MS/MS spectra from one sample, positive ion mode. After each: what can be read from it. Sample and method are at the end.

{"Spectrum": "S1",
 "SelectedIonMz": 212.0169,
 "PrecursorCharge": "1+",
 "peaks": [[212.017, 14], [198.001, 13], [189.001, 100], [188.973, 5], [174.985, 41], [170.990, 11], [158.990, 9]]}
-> Reads as calcium adduct ion (CaC6H10N3OS+). Estimated probability 0.66. RT = 0.7 min

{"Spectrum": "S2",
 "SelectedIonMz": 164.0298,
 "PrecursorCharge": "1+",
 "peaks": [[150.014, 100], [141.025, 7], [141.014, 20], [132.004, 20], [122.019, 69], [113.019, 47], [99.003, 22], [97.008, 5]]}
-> Mass differences fit CH4O to 132.004, C2H2O to 122.019. RT = 0.8 min

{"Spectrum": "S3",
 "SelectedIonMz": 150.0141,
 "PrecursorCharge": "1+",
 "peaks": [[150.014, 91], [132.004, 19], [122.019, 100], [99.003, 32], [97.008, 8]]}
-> Mass differences fit H2O to 132.004, CO to 122.019. RT = 1.6 min

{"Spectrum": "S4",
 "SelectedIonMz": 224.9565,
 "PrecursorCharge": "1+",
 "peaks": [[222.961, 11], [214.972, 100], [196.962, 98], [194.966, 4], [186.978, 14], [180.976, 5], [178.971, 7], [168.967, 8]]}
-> Likely inorganic or metal-containing ion. Estimated probability 0.80. RT = 2.5 min

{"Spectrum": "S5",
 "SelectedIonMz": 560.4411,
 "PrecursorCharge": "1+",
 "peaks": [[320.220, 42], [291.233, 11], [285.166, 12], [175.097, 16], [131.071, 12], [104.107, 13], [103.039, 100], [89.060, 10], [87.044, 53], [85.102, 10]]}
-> Unassigned. RT = 6.0 min

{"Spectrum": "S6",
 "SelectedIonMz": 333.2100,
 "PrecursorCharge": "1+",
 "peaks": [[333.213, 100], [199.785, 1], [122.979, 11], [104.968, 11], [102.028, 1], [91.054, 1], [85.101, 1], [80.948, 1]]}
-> Not annotated. RT = 6.5 min

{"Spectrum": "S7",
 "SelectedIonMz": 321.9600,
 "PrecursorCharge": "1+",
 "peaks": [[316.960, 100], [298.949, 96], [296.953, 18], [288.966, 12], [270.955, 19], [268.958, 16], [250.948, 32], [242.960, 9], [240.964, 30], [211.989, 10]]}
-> Likely inorganic or metal-containing ion. Estimated probability 0.80. RT = 8.2 min

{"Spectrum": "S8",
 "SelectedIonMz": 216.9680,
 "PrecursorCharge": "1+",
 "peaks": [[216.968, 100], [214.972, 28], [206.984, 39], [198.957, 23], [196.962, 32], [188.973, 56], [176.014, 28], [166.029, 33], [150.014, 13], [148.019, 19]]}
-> Likely inorganic or metal-containing ion. Estimated probability 0.80. RT = 8.3 min

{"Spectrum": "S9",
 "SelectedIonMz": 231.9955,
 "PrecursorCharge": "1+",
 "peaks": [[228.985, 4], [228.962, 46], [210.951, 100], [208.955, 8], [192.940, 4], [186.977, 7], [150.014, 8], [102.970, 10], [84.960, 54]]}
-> Likely inorganic or metal-containing ion. Estimated probability 0.80. RT = 8.3 min

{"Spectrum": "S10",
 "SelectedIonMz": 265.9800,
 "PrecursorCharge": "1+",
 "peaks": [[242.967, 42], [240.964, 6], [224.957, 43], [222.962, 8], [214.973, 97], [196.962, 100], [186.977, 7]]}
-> Likely inorganic or metal-containing ion. Estimated probability 0.80. RT = 8.4 min

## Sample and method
Acquired on: Q-Exactive
Run type: blank
Title: Pseudonitzschia Metabolomes
